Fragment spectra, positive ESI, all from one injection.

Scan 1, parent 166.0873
**top** 103.0545 [C8H7+ (CH5NO2 lost)]; 120.0814 [C8H10N+ (CH2O2 lost)]
**mid** 104.0571
**low** 91.0546 [C7H7+ (C2H5NO2 lost)]; 93.0695; 102.0470; 105.0607; 107.0465; 118.0643 [C8H8N+ (CH4O2 lost)]; 119.0719; 121.0846
ID: Tentatively Phenylalanine, NC(Cc1ccccc1)C(=O)O (C9H11NO2, [M+H]+). Retention time: 0.6 min.
Chance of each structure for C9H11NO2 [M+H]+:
- Phenylalanine, NC(Cc1ccccc1)C(=O)O (67%)
- not listed (33%)

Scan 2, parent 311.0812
**top** 156.0775 [C6H10N3O2+]
**high** 108.0450 [C6H6NO+]; 156.0117 [C6H6NO2S+]
**mid** 154.0605 [C6H8N3O2+]; 245.1035 [C12H13N4O2+ (H2O2S lost)]; 311.0800 [C12H15N4O4S+ (precursor)]
**low** 92.0506 [C6H6N+]; 127.0514 [C5H7N2O2+]; 155.0708 [C8H11O3+]; 157.0142; 173.0588; 218.0226 [C6H8N3O4S+ (C6H7N lost)]; 230.0809; 246.1056
ID: [M+H]+ of C12H14N4O4S, probably Sulfadimethoxine, COc1cc(NS(=O)(=O)c2ccc(N)cc2)nc(OC)n1. Retention time: 4.3 min.
Chance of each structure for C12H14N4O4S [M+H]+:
- Sulfadimethoxine, COc1cc(NS(=O)(=O)c2ccc(N)cc2)nc(OC)n1 (79%)
- sulphamoprine, COc1cc(OC)nc(NS(=O)(=O)c2ccc(N)cc2)n1 (9%)
- Sulfadoxine, COc1ncnc(NS(=O)(=O)c2ccc(N)cc2)c1OC (5%)
- not listed (7%)

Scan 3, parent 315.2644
**top** 212.2012 [C13H26NO+]
**mid** 155.1442 [C10H19O+]; 213.2038
**low** 95.0856 [C7H11+]
ID: Tentatively 2-[3-(decanoylamino)propyl-dimethylazaniumyl]acetate, CCCCCCCCCC(=O)NCCC[N+](C)(C)CC(=O)[O-] (C17H34N2O3, [M+H]+). Retention time: 5.0 min.
Chance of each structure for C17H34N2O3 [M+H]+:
- 2-[3-(decanoylamino)propyl-dimethylazaniumyl]acetate, CCCCCCCCCC(=O)NCCC[N+](C)(C)CC(=O)[O-] (54%)
- not listed (46%)

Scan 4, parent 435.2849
**top** 139.0504 [C6H7N2O2+]
**high** 435.2836 [C24H39N2O5+ (precursor)]
**mid** 121.0391 [C6H5N2O+]; 417.2738 [C24H37N2O4+ (H2O lost)]
**low** 95.0624; 97.1003; 107.0874; 109.1010; 125.0958 [C8H13O+]; 135.1163 [C10H15+]; 140.0540; 171.1007; 391.2902; 418.2763
ID: C24H39N2O5+; most likely C24H38N2O5 as [M+H]+. No structure assigned. Retention time: 6.0 min.
Chance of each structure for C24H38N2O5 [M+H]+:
- O=C(O)CCCCCCCCCCCCCCCCC(=O)Nc1ncccc1C(=O)O (in silico) (11%)
- not listed (89%)

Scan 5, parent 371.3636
**top** 310.3106 [C20H40NO+ (C2H7NO lost)]
**high** 283.2634 [C18H35O2+ (C4H12N2 lost)]
**mid** 311.3144; 354.3358 [C22H44NO2+ (NH3 lost)]
**low** 284.2662; 312.3199; 355.3376
ID: C22H47N2O2+; most likely C22H46N2O2 as [M+H]+. No structure assigned. Retention time: 7.8 min.
Chance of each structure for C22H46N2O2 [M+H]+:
- N-[2-(2-hydroxyethylamino)ethyl]octadecanamide, CCCCCCCCCCCCCCCCCC(=O)NCCNCCO (30%)
- N-(2-aminoethyl)-N-(2-hydroxyethyl)octadecanamide, CCCCCCCCCCCCCCCCCC(=O)N(CCN)CCO (3%)
- not listed (67%)

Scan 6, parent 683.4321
**top** 683.4329 [C37H63O11+ (precursor)]
**low** 339.1574 [C21H23O4+]; 371.1663
ID: Tentatively Dereplicator Identification - 26-deoxylaidlomycin, CCC(=O)OC(C(C)C(=O)O)C(C)C1OC2(CCC(C)(C3CCC(C)(C4OC(C5OC(C)(O)C(C)CC5C)CC4C)O3)O2)CC(O)C1C (C37H62O11, [M+H]+). A better scan would help confirm this. Retention time: 8.1 min.
Chance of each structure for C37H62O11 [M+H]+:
- Dereplicator Identification - 26-deoxylaidlomycin, CCC(=O)OC(C(C)C(=O)O)C(C)C1OC2(CCC(C)(C3CCC(C)(C4OC(C5OC(C)(O)C(C)CC5C)CC4C)O3)O2)CC(O)C1C (55%)
- CCC(=O)OC(C(C)C(=O)O)C(C)C1OC2(CCC1C)CCC(C)(C1CCC(C)(C3OC(C4OC(O)(CO)C(C)CC4C)CC3C)O1)O2 (in silico) (3%)
- not listed (42%)

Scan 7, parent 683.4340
**top** 683.4346 [C37H63O11+ (precursor)]
**low** 371.1626 [C25H23O3+]; 597.3250 [C31H49O11+ (C6H14 lost)]
ID: Tentatively Dereplicator Identification - 26-deoxylaidlomycin, CCC(=O)OC(C(C)C(=O)O)C(C)C1OC2(CCC(C)(C3CCC(C)(C4OC(C5OC(C)(O)C(C)CC5C)CC4C)O3)O2)CC(O)C1C (C37H62O11, [M+H]+). A better scan would help confirm this. Retention time: 8.1 min.
Chance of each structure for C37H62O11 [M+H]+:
- Dereplicator Identification - 26-deoxylaidlomycin, CCC(=O)OC(C(C)C(=O)O)C(C)C1OC2(CCC(C)(C3CCC(C)(C4OC(C5OC(C)(O)C(C)CC5C)CC4C)O3)O2)CC(O)C1C (60%)
- CCC(=O)OC(C(C)C(=O)O)C(C)C1OC2(CCC1C)CCC(C)(C1CCC(C)(C3OC(C4OC(O)(CO)C(C)CC4C)CC3C)O1)O2 (in silico) (3%)
- not listed (37%)

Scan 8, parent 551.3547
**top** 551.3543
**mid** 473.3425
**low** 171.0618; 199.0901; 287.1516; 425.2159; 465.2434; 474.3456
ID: Best ion formula, uncertain: C29H52NaO8+. Retention time: 8.2 min.

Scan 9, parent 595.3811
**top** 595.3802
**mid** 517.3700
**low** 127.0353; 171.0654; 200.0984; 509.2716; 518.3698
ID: Best ion formula, uncertain: C33H55O9+. A better scan would help confirm this. Retention time: 8.2 min.

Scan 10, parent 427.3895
**top** 324.3268 [C21H42NO+]
**high** 311.2947 [C20H39O2+]
**mid** 325.3307
**low** 326.3325
ID: Tentatively carboxymethyl-dimethyl-[3-(octadecanoylamino)propyl]azanium, CCCCCCCCCCCCCCCCCC(=O)NCCC[N+](C)(C)CC(=O)[O-] or a related isomer (C25H50N2O3, [M+H]+). Retention time: 8.3 min.
Chance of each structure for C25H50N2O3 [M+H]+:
- carboxymethyl-dimethyl-[3-(octadecanoylamino)propyl]azanium, CCCCCCCCCCCCCCCCCC(=O)NCCC[N+](C)(C)CC(=O)[O-] (53%)
- not listed (47%)

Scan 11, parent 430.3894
**top** 311.2954 [C20H39O2+]
**mid** 312.2979; 430.3865 [C25H52NO4+ (precursor)]
**low** 313.3003; 324.3249 [C21H42NO+]; 325.3322
ID: Tentatively bis(2-hydroxyethyl)-methyl-(2-octadecanoyloxyethyl)azanium, CCCCCCCCCCCCCCCCCC(=O)OCC[N+](C)(CCO)CCO or a related isomer (C25H52NO4, [M]+). Retention time: 8.4 min.
Chance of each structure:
- bis(2-hydroxyethyl)-methyl-(2-octadecanoyloxyethyl)azanium, CCCCCCCCCCCCCCCCCC(=O)OCC[N+](C)(CCO)CCO as [M]+ (62%)
- 2-(2-prop-2-enoxyethoxy)ethyl octadecanoate, C=CCOCCOCCOC(=O)CCCCCCCCCCCCCCCCC as [M+NH4]+ (4%)
- 2-[2-[2-(methylamino)ethoxy]ethoxy]ethyl octadecanoate, CCCCCCCCCCCCCCCCCC(=O)OCCOCCOCCNC as [M+H]+ (3%)
- not listed (31%)

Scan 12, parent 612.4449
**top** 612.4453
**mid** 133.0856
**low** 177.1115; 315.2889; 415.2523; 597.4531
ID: Tentative formulas, best first: C34H62NO8+, score 0.17. Retention time: 8.8 min.

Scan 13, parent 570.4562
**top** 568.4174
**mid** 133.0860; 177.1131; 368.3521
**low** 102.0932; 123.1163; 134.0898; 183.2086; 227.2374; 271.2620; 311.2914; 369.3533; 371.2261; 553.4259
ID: C29H64NO9+; most likely C29H60O9 as [M+NH4]+. No structure assigned. Some main peaks are unassigned, so the spectrum may be mixed. Retention time: 8.9 min.

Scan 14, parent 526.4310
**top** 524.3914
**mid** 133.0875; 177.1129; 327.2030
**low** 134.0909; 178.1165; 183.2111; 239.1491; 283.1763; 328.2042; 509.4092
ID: C27H60NO8+; most likely C27H56O8 as [M+NH4]+. No structure assigned. Some main peaks are unassigned, so the spectrum may be mixed. Retention time: 8.9 min.

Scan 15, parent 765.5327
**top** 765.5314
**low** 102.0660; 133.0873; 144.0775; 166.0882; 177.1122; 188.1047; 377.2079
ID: Best ion formula, uncertain: C38H78NaO13+. This ion alone may not settle the call. Retention time: 9.2 min.

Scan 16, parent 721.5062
**top** 721.5057 [C36H74NaO12+ (precursor)]
**low** 102.0665; 124.0817; 133.0853; 144.0768; 166.0914; 168.1044; 177.1123; 188.1034; 210.1184; 232.1330; 333.1941 [C16H29O7+]; 375.2022; 377.2127
ID: C36H74NaO12+; most likely C36H74O12 as [M+Na]+. No structure assigned. This ion alone may not settle the call. Retention time: 9.3 min.

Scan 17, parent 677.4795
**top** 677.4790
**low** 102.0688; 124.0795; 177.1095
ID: Ion formula C34H70NaO11+; adduct and structure open. This ion alone may not settle the call. Retention time: 9.3 min.

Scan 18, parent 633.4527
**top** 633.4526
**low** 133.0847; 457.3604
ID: Ion formula C32H66NaO10+; adduct and structure open. This ion alone may not settle the call. Retention time: 9.3 min.

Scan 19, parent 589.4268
**top** 589.4272 [C32H61O9+ (precursor)]
**mid** 411.3612 [C29H47O+]
**low** 133.0851; 412.3628
ID: Best ion formula, uncertain: C32H61O9+. A better scan would help confirm this. Retention time: 9.3 min.
Chance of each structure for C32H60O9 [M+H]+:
- C=C(C)C(=O)OCCOCCOCCOCCOCCOCCOC(=O)CCCCCCCCCCCCCCC (15%)
- not listed (85%)

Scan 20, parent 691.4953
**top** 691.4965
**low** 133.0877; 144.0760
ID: C35H72NaO11+; most likely C35H72O11 as [M+Na]+. No structure assigned. This ion alone may not settle the call. Retention time: 9.7 min.

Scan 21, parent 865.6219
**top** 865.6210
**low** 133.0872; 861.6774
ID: Best ion formula, uncertain: C44H90NaO14+. This ion alone may not settle the call. Retention time: 11.0 min.

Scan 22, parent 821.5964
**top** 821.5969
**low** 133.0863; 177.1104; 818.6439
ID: C42H86NaO13+; most likely C42H86O13 as [M+Na]+. No structure assigned. A better scan would help confirm this. Retention time: 11.0 min.
Chance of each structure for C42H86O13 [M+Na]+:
- CCCCCCCCCCCCCCCCCCOCCOCCOCCOCCOCCOCCOCCOCCOCCOCCOCCOCCO (34%)
- CCCCCCCCCCCCOCC(C)OCC(C)OCC(C)OCC(C)OCC(C)OCC(C)OCCOCCOCCOCCOCCOCCO (7%)
- not listed (59%)

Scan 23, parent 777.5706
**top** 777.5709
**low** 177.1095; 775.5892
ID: Ion formula C40H82NaO12+; adduct and structure open. This ion alone may not settle the call. Retention time: 11.1 min.

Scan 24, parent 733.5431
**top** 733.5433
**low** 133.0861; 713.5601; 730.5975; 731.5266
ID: Best ion formula, uncertain: C38H78NaO11+. A better scan would help confirm this. Retention time: 11.1 min.

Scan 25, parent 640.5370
**top** 133.0870
**high** 177.1130; 371.2275 [C16H35O9+]
**mid** 155.1799 [C11H23+]; 169.1959 [C12H25+]; 221.1386; 341.3446 [C22H45O2+]; 623.5120 [C34H71O9+ (NH3 lost)]; 624.5142; 640.5370 [C34H74NO9+ (precursor)]
**low** 239.1479 [C10H23O6+]; 283.1763 [C12H27O7+]; 342.3479; 385.3693
ID: Tentatively CCCCCCCCCCCCCCCCCCOCCOCCOCCOCCOCCOCCOCCOCCO or a related isomer (C34H70O9, [M+NH4]+). Retention time: 11.2 min.
Chance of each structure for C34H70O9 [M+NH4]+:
- CCCCCCCCCCCCCCCCCCOCCOCCOCCOCCOCCOCCOCCOCCO (52%)
- not listed (48%)

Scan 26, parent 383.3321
**top** 383.3318 [C27H43O+ (precursor)]
**high** 247.2437 [C18H31+]
**mid** 107.0849 [C8H11+]; 121.1001 [C9H13+]; 149.0974 [C10H13O+]; 149.1331 [C11H17+]; 161.0981; 163.1136 [C11H15O+]; 163.1481 [C12H19+]; 175.1138
**low** 105.0672; 147.0797 [C10H11O+]; 189.1307; 248.2466
ID: Tentatively CC(C)CCCC(C)C1CCC2C3=CC=C4CC(=O)CCC4(C)C3CCC21C (C27H42O, [M+H]+). Retention time: 12.2 min.
Chance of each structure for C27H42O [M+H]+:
- CC(C)CCCC(C)C1CCC2C3=CC=C4CC(=O)CCC4(C)C3CCC21C (64%)
- 3,5-cholestadien-7-one, CC(C)CCCC(C)C1CCC2C3C(=O)C=C4C=CCCC4(C)C3CCC12C (10%)
- not listed (26%)

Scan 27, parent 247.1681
**top** 124.0885 [C6H10N3+]
**high** 148.0880 [C8H10N3+ (C4H9N3 lost)]
**mid** 125.0905; 165.1147 [C8H13N4+ (C4H6N2 lost)]
**low** 107.0611 [C6H7N2+]; 149.0896; 189.1137 [C10H13N4+ (C2H6N2 lost)]
ID: Best ion formula, uncertain: C12H19N6+. Retention time: 14.1 min.

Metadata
Species named by the depositors: Homo sapiens
Mass spectrometer: maXis
Health: asthma
Material: child mattress dust
Data set: Mattress Dust
MassIVE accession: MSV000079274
